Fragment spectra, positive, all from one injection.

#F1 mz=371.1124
strong (>30%): 149.0234
medium (5-30%): 135.0439 137.0607 145.0275 149.0608 150.0255 151.0381 157.0652 161.0595 177.0551 201.0566 219.0679 247.0777 317.0840
weak (<5%): 129.0687 178.0597 265.0845 305.0809
Annotation: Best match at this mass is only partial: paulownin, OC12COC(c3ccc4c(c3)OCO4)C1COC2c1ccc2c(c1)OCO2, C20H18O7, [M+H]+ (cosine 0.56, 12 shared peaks). Formula: undetermined. Observed at 324 s.

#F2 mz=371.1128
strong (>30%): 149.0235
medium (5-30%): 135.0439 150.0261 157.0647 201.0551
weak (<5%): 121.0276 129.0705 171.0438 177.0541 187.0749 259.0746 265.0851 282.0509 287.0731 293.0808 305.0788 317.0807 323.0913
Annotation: Fragments: 157.0647 C11H9O+, 149.0235 C8H5O3+, 135.0439 C8H7O2+. Tentatively OC1OCC2C(c3ccc4c(c3)OCO4)OC(c3ccc4c(c3)OCO4)C12 or a related isomer (C20H18O7, [M+H]+). Class: Furanoid lignans. Observed at 326 s.
Candidates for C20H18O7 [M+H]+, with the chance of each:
- 0.15 Sesaminone, O=C(c1ccc2c(c1)OCO2)C1COC(c2ccc3c(c2)OCO3)C1CO
- 0.09 4-Hydroxysesamin, OC1OC(c2ccc3c(c2)OCO3)C2COC(c3ccc4c(c3)OCO4)C12
- 0.07 paulownin, OC12COC(c3ccc4c(c3)OCO4)C1COC2c1ccc2c(c1)OCO2
- 0.03 OC1OCC2C(c3ccc4c(c3)OCO4)OC(c3ccc4c(c3)OCO4)C12
- 0.03 OC1(c2ccc3c(c2)OCO3)OCC2C(c3ccc4c(c3)OCO4)OCC21 (in silico)
- 0.63 none of these

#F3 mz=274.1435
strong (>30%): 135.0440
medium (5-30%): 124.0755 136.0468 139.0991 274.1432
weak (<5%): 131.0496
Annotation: Likely Piperamide-C5:1, O=C(C=CCCc1ccc2c(c1)OCO2)N1CCCC1 (C16H19NO3, [M+H]+). Class: Benzodioxoles. Observed at 330 s.
Candidates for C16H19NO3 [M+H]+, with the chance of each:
- 0.71 Piperamide-C5:1, O=C(C=CCCc1ccc2c(c1)OCO2)N1CCCC1
- 0.29 none of these

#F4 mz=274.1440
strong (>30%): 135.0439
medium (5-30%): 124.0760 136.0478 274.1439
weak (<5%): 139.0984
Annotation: Main product ions: 135.0439 C8H7O2+, 124.0760 C7H10NO+. Likely Piperamide-C5:1, O=C(C=CCCc1ccc2c(c1)OCO2)N1CCCC1 (C16H19NO3, [M+H]+). Class: Benzodioxoles. Observed at 331 s.
Candidates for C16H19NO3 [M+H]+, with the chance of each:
- 0.71 Piperamide-C5:1, O=C(C=CCCc1ccc2c(c1)OCO2)N1CCCC1
- 0.29 none of these

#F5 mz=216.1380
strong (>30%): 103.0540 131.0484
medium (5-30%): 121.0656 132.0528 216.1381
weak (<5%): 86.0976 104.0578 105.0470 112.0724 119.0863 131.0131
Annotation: Tentative composition C14H18NO+. The call may need more than this one scan. Observed at 336 s.

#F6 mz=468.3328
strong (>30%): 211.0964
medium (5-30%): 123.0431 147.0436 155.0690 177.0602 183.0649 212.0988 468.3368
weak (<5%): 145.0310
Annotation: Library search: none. Ranked ion formulas (unconfirmed): C26H46NO6+, score 0.50. Observed at 346 s.

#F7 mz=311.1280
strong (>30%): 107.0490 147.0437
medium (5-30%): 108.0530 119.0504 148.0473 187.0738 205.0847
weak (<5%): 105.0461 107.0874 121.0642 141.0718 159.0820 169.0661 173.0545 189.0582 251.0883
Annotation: Tentative composition C19H19O4+. The call may need more than this one scan. Observed at 354 s.

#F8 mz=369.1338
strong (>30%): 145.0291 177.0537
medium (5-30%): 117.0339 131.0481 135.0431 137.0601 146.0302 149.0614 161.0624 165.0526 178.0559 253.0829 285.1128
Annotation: Tentative composition C21H21O6+. The call may need more than this one scan. Observed at 355 s.

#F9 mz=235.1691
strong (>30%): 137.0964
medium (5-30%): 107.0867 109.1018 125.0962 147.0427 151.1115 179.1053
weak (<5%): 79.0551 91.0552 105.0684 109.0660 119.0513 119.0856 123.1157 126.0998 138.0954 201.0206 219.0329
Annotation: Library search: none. Ranked ion formulas (unconfirmed): C15H23O2+, score 0.69. Fragments with one fitting formula: 151.1115 C10H15O+, 137.0964 C9H13O+, 125.0962 C8H13O+, 109.1018 C8H13+. Observed at 358 s.

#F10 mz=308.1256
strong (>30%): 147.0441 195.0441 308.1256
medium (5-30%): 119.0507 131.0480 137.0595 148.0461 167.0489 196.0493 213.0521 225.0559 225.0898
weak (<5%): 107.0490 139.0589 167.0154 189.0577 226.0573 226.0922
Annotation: Likely Piperine, O=C(C=CC=Cc1ccc2c(c1)OCO2)N1CCCCC1 (C17H19NO3, [M+Na]+). Class: Benzodioxoles. Another ion of the same compound would help confirm this. Observed at 363 s.

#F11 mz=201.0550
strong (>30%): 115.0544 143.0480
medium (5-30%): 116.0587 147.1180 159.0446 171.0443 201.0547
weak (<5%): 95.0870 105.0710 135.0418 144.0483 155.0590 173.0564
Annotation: Tentative composition C12H9O3+. The call may need more than this one scan. Observed at 364 s.
Candidates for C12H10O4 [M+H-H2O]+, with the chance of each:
- 0.30 Piperic Acid, O=C(O)C=CC=Cc1ccc2c(c1)OCO2
- 0.70 none of these

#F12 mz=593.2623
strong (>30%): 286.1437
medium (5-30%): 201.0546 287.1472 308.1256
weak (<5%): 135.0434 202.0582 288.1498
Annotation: The ion is C34H38N2NaO6+. This scan alone may not settle the call. Observed at 367 s.

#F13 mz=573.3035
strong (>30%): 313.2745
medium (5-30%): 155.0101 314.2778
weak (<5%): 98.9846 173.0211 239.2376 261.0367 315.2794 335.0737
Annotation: Probably LPI 16:0, C25H49O12P, as [M+H]+. Observed at 406 s.

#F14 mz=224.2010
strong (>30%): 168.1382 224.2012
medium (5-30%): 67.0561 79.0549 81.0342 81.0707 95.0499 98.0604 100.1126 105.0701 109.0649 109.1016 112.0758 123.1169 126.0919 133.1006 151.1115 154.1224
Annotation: Probably FA 10:2 amide of isobutylamine, C14H25NO, as [M+H]+. Observed at 409 s.

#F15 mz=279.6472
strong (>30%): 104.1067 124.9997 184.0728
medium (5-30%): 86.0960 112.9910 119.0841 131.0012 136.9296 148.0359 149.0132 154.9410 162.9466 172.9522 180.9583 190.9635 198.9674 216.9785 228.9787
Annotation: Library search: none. Formula: undetermined. Observed at 410 s.

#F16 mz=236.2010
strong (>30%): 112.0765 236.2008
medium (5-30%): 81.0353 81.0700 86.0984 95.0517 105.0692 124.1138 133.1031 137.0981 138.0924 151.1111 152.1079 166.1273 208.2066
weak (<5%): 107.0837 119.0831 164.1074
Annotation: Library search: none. Formula: undetermined. Precursor loses CO to 208.2066. Fragments with one fitting formula: 164.1074 C10H14NO+, 81.0700 C6H9+. Observed at 426 s.

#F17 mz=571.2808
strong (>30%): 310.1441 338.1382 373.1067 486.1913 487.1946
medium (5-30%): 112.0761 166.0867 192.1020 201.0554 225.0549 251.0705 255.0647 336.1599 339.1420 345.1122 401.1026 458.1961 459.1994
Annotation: Tentatively O=C(C1C=CC(c2ccc3c(c2)OCO3)C(C=Cc2ccc3c(c2)OCO3)C1C(=O)N1CCCCC1)N1CCCCC1 or a related isomer (C34H38N2O6, [M+H]+). Class: Benzodioxoles. Observed at 432 s.
Candidates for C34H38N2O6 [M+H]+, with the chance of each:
- 0.29 O=C(C1C=CC(c2ccc3c(c2)OCO3)C(C=Cc2ccc3c(c2)OCO3)C1C(=O)N1CCCCC1)N1CCCCC1
- 0.13 O=C(C1C=CC(c2ccc3c(c2)OCO3)C(C(=O)N2CCCCC2)C1C=Cc1ccc2c(c1)OCO2)N1CCCCC1
- 0.05 Pipercyclobutanamide A(rel), O=C(C=CC1C(C=Cc2ccc3c(c2)OCO3)C(C(=O)N2CCCCC2)C1c1ccc2c(c1)OCO2)N1CCCCC1
- 0.05 O=C(C=CC1C(c2ccc3c(c2)OCO3)C=CC(C(=O)N2CCCCC2)C1c1ccc2c(c1)OCO2)N1CCCCC1
- 0.03 O=C(C1C(C=Cc2ccc3c(c2)OCO3)C(C=Cc2ccc3c(c2)OCO3)C1C(=O)N1CCCCC1)N1CCCCC1
- 0.45 none of these

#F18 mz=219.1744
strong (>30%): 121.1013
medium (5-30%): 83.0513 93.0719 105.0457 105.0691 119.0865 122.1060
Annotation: Tentative composition C15H23O+. The call may need more than this one scan. Observed at 455 s.
Candidates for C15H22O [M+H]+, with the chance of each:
- 0.27 Curlone, C=C1C=CC(C(C)CC(=O)C=C(C)C)CC1
- 0.73 none of these

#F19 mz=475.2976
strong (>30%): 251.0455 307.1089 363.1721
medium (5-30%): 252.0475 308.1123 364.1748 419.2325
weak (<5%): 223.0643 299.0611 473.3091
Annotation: Tentatively bis(2,4-ditert-butylphenyl) hydrogen phosphate, CC(C)(C)c1ccc(OP(=O)(O)Oc2ccc(C(C)(C)C)cc2C(C)(C)C)c(C(C)(C)C)c1 (C28H43O4P, [M+H]+). Class: Organic phosphoric acids and derivatives. This scan alone may not settle the call. Observed at 497 s.
Candidates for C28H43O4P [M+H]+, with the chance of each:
- 0.54 bis(2,4-ditert-butylphenyl) hydrogen phosphate, CC(C)(C)c1ccc(OP(=O)(O)Oc2ccc(C(C)(C)C)cc2C(C)(C)C)c(C(C)(C)C)c1
- 0.46 none of these

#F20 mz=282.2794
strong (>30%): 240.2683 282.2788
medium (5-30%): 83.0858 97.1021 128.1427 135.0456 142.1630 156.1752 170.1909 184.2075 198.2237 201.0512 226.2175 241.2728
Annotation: C18H36NO+; most likely C18H35NO as [M+H]+. No structure assigned. Class: Fatty Acyls. This scan alone may not settle the call. Observed at 508 s.

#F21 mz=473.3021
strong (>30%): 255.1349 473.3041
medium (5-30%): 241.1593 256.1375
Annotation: Peaks explained: 255.1349 C15H20NaO2+, 241.1593 C17H21O+. Tentative composition C30H42NaO3+. Observed at 512 s.

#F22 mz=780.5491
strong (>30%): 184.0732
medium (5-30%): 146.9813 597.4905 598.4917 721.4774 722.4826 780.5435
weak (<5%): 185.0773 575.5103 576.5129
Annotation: Tentative composition C42H80NNaO8P+. Class: Glycerophospholipids. Observed at 531 s.

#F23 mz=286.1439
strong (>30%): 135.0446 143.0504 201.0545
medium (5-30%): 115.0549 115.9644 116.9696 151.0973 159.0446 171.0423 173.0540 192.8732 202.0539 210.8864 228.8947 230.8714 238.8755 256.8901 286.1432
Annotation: Tentative composition C17H20NO3+. The call may need more than this one scan. Observed at 608 s.

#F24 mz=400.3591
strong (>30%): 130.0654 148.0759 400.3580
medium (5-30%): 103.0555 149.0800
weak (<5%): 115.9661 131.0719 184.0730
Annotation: Tentative composition C27H46NO+. This scan alone may not settle the call. Observed at 610 s.
Candidates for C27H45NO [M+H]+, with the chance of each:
- 0.16 3-octadecylimino-1,2-dihydroinden-4-ol, CCCCCCCCCCCCCCCCCCN=C1CCc2cccc(O)c21
- 0.84 none of these

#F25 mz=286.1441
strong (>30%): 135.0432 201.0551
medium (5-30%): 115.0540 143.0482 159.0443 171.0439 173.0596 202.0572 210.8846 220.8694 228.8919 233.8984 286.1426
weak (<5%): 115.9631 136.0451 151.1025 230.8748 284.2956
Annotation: The ion is C17H20NO3+. Class: Benzodioxoles. This scan alone may not settle the call. Observed at 638 s.

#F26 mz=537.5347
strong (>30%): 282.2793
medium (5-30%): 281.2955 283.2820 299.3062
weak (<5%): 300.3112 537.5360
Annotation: Tentatively N-[2-(hexadecanoylamino)ethyl]hexadecanamide, CCCCCCCCCCCCCCCC(=O)NCCNC(=O)CCCCCCCCCCCCCCC or a related isomer (C34H68N2O2, [M+H]+). Class: Fatty Acyls. Observed at 718 s.
Candidates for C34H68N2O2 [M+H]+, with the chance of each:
- 0.68 N-[2-(hexadecanoylamino)ethyl]hexadecanamide, CCCCCCCCCCCCCCCC(=O)NCCNC(=O)CCCCCCCCCCCCCCC
- 0.32 none of these

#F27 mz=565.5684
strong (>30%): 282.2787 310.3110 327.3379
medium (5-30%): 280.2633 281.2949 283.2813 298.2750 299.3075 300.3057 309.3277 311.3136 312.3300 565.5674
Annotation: Assigned ions: 327.3379 C20H43N2O+, 310.3110 C20H40NO+, 309.3277 C20H41N2+, 298.2750 C18H36NO2+, 282.2787 C18H36NO+, 281.2949 C18H37N2+. Tentatively N-[2-(hexadecanoylamino)ethyl]octadecanamide, CCCCCCCCCCCCCCCCCC(=O)NCCNC(=O)CCCCCCCCCCCCCCC or a related isomer (C36H72N2O2, [M+H]+). Class: Fatty Acyls. Observed at 785 s.
Candidates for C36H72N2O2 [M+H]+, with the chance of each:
- 0.65 N-[2-(hexadecanoylamino)ethyl]octadecanamide, CCCCCCCCCCCCCCCCCC(=O)NCCNC(=O)CCCCCCCCCCCCCCC
- 0.35 none of these

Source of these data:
Source given for the study: food metagenome
Mass spectrometer: maXis
Preparation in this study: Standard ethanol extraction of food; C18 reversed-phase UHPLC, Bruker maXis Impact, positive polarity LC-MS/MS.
Extract: ethanol
Material: Crackers_NS_as_to_sweet_or_nonsweet
Method: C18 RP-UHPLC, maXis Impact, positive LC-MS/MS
Title: GFOP - Food - Plate13 complex
